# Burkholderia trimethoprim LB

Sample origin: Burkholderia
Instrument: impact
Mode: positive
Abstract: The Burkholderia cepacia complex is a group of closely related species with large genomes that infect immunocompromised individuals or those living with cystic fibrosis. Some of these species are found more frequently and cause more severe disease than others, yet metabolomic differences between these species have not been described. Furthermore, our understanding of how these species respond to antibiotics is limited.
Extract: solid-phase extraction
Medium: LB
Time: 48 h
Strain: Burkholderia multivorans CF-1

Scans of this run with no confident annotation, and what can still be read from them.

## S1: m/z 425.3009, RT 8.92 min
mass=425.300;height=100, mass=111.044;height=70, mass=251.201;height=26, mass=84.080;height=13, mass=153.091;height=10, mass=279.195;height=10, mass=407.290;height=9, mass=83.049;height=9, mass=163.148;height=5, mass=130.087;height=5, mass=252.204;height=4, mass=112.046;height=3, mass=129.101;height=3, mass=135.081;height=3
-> Ion formula probably C23H41N2O5+.
Fragment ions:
  83.049 C5H7O+
  84.080 C5H10N+
  111.044 C6H7O2+
  129.101 C6H13N2O+
  130.087 C6H12NO2+
  135.081 C9H11O+
  153.091 C9H13O2+
  163.148 C12H19+
  251.201 C16H27O2+ loss of C7H14N2O3
  279.195 C17H27O3+ loss of C6H14N2O2
  407.290 C23H39N2O4+ loss of H2O
  425.300 C23H41N2O5+ precursor

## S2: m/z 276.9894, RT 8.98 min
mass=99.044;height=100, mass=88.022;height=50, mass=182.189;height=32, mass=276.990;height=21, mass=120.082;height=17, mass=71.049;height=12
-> Fragments with one fitting formula: 71.049 C4H7O+.

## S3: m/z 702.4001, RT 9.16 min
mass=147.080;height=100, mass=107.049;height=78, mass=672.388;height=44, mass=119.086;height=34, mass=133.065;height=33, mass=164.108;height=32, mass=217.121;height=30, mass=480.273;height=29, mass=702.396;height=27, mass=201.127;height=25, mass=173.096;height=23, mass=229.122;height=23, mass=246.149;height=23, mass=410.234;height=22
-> Formula candidates: C42H56NO8+ 0.68. The first would be C42H55NO8 as [M+H]+. Under C42H56NO8+: assigned ions: 672.388 C41H54NO7+, 480.273 C29H38NO5+, 410.234 C25H32NO4+, 246.149 C15H20NO2+, 229.122 C15H17O2+, 217.121 C14H17O2+, 201.127 C14H17O+, 173.096 C12H13O+, 164.108 C10H14NO+, 147.080 C10H11O+, 133.065 C9H9O+, 119.086 C9H11+, 107.049 C7H7O+.

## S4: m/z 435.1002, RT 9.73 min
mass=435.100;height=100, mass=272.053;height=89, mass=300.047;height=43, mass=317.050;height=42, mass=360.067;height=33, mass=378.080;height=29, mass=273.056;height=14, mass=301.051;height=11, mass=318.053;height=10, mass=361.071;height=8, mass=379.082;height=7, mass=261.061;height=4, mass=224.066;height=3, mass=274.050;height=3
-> Formula candidates: C23H19N2O5S+ 0.76. The first would be C23H18N2O5S as [M+H]+. Under C23H19N2O5S+: fragments: 378.080 C21H16NO4S+, 360.067 C21H14NO3S+, 300.047 C19H10NOS+, 272.053 C18H10NS+. Mass differences fit C2H5NO2 to 360.067.

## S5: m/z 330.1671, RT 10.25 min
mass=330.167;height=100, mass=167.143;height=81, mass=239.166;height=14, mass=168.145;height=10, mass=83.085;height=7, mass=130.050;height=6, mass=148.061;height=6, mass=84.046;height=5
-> Ion formula probably C17H25NNaO4+. A better scan would help confirm this.
Fragment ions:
  83.085 C6H11+
  130.050 C5H8NO3+
  167.143 C11H19O+ loss of C6H6NNaO3
  330.167 C17H25NNaO4+ precursor

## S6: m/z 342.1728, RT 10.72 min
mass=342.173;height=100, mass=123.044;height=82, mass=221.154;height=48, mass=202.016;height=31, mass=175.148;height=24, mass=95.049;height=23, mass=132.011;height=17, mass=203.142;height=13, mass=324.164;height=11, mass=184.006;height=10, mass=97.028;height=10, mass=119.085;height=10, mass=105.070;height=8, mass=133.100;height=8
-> Ion formula probably C17H28NO4S+.
Fragment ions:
  95.049 C6H7O+
  97.028 C5H5O2+
  105.070 C8H9+
  119.085 C9H11+
  123.044 C7H7O2+
  132.011 C4H6NO2S+
  133.100 C10H13+
  175.148 C13H19+ loss of C4H9NO4S
  184.006 C7H6NO3S+ loss of C10H22O
  202.016 C7H8NO4S+ loss of C10H20
  203.142 C14H19O+ loss of C3H9NO3S
  221.154 C14H21O2+ loss of C3H7NO2S
  342.173 C17H28NO4S+ precursor

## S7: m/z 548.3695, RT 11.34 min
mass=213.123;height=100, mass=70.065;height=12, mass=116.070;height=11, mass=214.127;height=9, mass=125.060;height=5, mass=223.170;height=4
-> Fragments with one fitting formula: 125.060 C7H9O2+, 116.070 C5H10NO2+, 70.065 C4H8N+.

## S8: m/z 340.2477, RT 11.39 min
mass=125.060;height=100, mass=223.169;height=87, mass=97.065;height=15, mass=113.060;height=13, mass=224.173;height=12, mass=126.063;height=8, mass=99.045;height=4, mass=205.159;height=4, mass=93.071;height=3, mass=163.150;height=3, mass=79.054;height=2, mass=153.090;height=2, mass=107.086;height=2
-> C19H34NO4+; most likely C19H30O4 as [M+NH4]+. No structure assigned.
Fragment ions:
  97.065 C6H9O+
  113.060 C6H9O2+
  125.060 C7H9O2+
  223.169 C14H23O2+ loss of C5H11NO2

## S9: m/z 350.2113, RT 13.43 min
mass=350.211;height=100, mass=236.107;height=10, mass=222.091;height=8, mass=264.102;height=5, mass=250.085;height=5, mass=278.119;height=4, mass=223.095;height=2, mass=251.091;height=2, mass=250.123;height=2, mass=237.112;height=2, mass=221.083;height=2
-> Formula candidates: C23H28NO2+ 0.88. Under C23H28NO2+: peaks explained: 264.102 C17H14NO2+, 250.123 C17H16NO+, 250.085 C16H12NO2+, 236.107 C16H14NO+, 222.091 C15H12NO+.

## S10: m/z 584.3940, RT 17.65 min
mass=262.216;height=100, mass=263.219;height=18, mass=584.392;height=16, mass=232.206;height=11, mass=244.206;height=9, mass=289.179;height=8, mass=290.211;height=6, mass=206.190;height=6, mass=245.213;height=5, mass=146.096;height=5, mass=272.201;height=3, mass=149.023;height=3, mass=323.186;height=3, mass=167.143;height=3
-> Formula candidates: C35H54NO6+ 0.70. Under C35H54NO6+: peaks explained: 290.211 C18H28NO2+, 289.179 C18H25O3+, 262.216 C17H28NO+, 244.206 C17H26N+, 232.206 C16H26N+, 206.190 C14H24N+, 146.096 C10H12N+.
